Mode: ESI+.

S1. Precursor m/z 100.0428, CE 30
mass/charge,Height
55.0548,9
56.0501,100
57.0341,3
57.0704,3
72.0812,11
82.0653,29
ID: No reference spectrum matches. No formula scored well. The spectrum may be mixed. It comes off at 2.7 min.

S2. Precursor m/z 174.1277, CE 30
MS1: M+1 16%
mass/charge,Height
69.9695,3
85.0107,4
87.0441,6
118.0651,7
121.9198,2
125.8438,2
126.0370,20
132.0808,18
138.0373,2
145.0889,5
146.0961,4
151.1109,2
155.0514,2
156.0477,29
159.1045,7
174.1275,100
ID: The ion is C12H16N+. It comes off at 2.7 min.

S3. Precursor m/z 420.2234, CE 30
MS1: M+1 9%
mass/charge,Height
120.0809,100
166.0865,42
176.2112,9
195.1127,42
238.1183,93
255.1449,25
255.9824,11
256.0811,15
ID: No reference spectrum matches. No formula scored well. Small ions: 120.0809 C8H10N+. It comes off at 2.7 min.

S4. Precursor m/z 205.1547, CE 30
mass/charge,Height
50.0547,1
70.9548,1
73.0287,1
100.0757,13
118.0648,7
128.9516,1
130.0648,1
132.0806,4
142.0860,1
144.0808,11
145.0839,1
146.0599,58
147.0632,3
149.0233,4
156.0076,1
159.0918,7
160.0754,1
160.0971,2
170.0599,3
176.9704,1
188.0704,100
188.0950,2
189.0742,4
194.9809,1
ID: Best ion formula, uncertain: C9H21N2O3+. Another ion of the same compound would help confirm this. Some main peaks are unassigned, so the spectrum may be mixed. The spectrum may be mixed. It comes off at 2.9 min.

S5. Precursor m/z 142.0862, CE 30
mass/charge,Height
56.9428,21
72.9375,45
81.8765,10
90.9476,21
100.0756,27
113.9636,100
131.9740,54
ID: Best ion formula, uncertain: C7H12NO2+. Some main peaks are unassigned, so the spectrum may be mixed. The spectrum may be mixed. It comes off at 3.0 min.

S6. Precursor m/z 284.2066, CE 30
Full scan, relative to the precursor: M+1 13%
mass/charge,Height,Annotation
55.0366,10,
57.0705,11,C4H9+
71.0860,21,C5H11+
89.0597,50,C4H9O2+
102.9682,8,
128.9127,9,
133.0861,45,
159.1378,10,C9H19O2+
177.1118,11,
239.1488,100,C10H23O6+ (loss of C2H7N)
ID: Likely formula C12H26O6 ([M+NH4]+, ion C12H30NO6+). A better scan would help confirm this. Confidence 0.86. It comes off at 3.1 min.
Chance of each structure for C12H26O6 [M+NH4]+: 0.49 3,6,9,12,15-Pentaoxaheptadecan-1-ol, CCOCCOCCOCCOCCOCCO; 0.51 something else

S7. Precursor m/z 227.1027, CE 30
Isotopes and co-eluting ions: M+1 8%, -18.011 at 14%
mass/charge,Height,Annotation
70.0656,99,C4H8N+
83.0855,8,C6H11+
84.0445,40,C4H6NO+
84.0810,8,C5H10N+
114.0917,8,C6H12NO+
116.0704,12,C5H10NO2+
138.0547,5,C7H8NO2+ (loss of C3H7NO2)
139.0388,10,C7H7O3+ (loss of C3H8N2O)
154.0499,11,C7H8NO3+ (loss of C3H7NO)
181.0971,51,C9H13N2O2+ (loss of CH2O2)
199.0171,7,
200.0570,5,
209.0919,100,C10H13N2O3+ (loss of H2O)
227.1033,16,precursor
ID: [M+H]+ of C10H14N2O4; a weak lead is Cyclo(Pro-Glu), O=C(O)CCC1NC(=O)C2CCCN2C1=O or something close to it. Class: Carboxylic acids and derivatives. Confidence 0.61. It comes off at 3.2 min.
Chance of each structure for C10H14N2O4 [M+H]+: 0.61 Cyclo(Pro-Glu), O=C(O)CCC1NC(=O)C2CCCN2C1=O; 0.04 CC(C(=O)O)N1CC(=O)N2CCCC2C1=O; 0.35 something else

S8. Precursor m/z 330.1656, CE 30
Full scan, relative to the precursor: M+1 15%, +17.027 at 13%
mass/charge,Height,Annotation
70.0656,100,C4H8N+
72.0812,19,C4H10N+
88.0392,5,C3H6NO2+
98.9840,75,
118.0862,6,C5H12NO2+
125.0711,7,C6H9N2O+
174.9916,6,
176.9893,6,
185.0924,42,C8H13N2O3+
196.0607,5,C9H10NO4+
210.8216,4,
213.0874,27,C9H13N2O4+
215.1390,46,C10H19N2O3+
225.1232,8,C11H17N2O3+
295.1287,7,C14H19N2O5+ (loss of H2O + NH3)
312.1531,6,
330.1648,43,precursor
ID: [M+H]+ of C14H23N3O6; a weak lead is Asp-Pro-Val, CC(C)C(NC(=O)C1CCCN1C(=O)C(N)CC(=O)O)C(=O)O or something close to it. Class: Carboxylic acids and derivatives. Confidence 0.65. It comes off at 3.3 min.
Chance of each structure for C14H23N3O6 [M+H]+: 0.65 Asp-Pro-Val, CC(C)C(NC(=O)C1CCCN1C(=O)C(N)CC(=O)O)C(=O)O; 0.35 something else

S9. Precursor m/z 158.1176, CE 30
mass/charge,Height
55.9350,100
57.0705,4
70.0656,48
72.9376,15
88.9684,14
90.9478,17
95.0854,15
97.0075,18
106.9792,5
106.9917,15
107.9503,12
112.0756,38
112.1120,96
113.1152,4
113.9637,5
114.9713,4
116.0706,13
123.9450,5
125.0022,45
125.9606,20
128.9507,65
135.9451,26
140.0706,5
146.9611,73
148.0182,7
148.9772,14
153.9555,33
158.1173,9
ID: The ion is C8H16NO2+. A better scan would help confirm this. Some main peaks are unassigned, so the spectrum may be mixed. The spectrum may be mixed. It comes off at 3.3 min.

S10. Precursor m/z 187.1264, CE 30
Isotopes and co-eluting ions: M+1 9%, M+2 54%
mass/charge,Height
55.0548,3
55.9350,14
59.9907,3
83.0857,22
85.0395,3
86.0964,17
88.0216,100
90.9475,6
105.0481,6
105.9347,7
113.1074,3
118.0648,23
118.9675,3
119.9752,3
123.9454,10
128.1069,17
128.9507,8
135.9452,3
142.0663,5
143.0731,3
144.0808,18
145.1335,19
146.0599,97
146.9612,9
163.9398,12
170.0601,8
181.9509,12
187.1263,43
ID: The ion is C9H19N2S+. A better scan would help confirm this. Some main peaks are unassigned, so the spectrum may be mixed. It comes off at 3.4 min.

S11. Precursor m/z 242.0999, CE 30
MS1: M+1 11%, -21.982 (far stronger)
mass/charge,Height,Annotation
69.0699,5,C5H9+
81.0890,4,
83.0605,17,
84.0445,54,C4H6NO+
86.0965,62,C5H12N+
112.0366,6,C3H7NNaO2+
129.0656,19,
132.1019,28,C6H14NO2+
153.0523,5,C6H10NaO3+ (loss of C3H7NO2)
196.1440,5,
197.1281,62,
203.9516,5,
224.0891,11,C9H15NNaO4+ (loss of H2O)
225.1238,4,
242.1000,100,precursor
ID: The ion is C9H17NNaO5+. Confidence 1.00. It comes off at 3.4 min.

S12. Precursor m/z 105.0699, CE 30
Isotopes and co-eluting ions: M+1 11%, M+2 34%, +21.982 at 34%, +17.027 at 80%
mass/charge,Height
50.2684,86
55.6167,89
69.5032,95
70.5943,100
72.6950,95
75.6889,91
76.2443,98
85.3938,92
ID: Best ion formula, uncertain: C8H9+. May be an in-source fragment. Some main peaks are unassigned, so the spectrum may be mixed. It comes off at 3.6 min.

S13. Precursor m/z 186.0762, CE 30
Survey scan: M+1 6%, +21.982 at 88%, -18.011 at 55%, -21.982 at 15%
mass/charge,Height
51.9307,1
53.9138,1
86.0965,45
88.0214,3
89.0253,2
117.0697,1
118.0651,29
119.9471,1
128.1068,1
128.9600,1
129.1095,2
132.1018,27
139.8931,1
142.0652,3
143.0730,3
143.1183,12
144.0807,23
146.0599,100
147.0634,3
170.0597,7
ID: The ion is C8H12NO4+. Another ion of the same compound would help confirm this. Some main peaks are unassigned, so the spectrum may be mixed. It comes off at 3.7 min.

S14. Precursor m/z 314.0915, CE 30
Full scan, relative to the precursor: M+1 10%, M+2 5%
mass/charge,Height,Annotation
87.0552,1,
182.0494,100,C6H8N5S+
183.0521,3,
193.0197,1,
225.1221,1,
314.0913,20,precursor
ID: Likely CSc1nc(N)c2ncn(C3OC(CO)C(O)C3O)c2n1 or a close isomer (C11H15N5O4S, [M+H]+). Confidence 0.81. It comes off at 3.7 min.
Chance of each structure for C11H15N5O4S [M+H]+: 0.49 CSc1nc(N)c2ncn(C3OC(CO)C(O)C3O)c2n1; 0.51 something else

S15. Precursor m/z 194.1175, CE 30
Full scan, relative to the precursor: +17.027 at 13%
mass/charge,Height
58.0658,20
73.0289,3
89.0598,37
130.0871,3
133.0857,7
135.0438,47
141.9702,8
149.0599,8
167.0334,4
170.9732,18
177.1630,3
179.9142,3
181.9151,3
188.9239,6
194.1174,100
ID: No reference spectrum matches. No formula scored well. Neutral losses: C2H7N to 149.0599, C3H9N to 135.0438. Small ions: 89.0598 C4H9O2+, 73.0289 C3H5O2+, 58.0658 C3H8N+. It comes off at 3.7 min.

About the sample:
Acquired on: Thermo Scientific Q Exactive Plus
MassIVE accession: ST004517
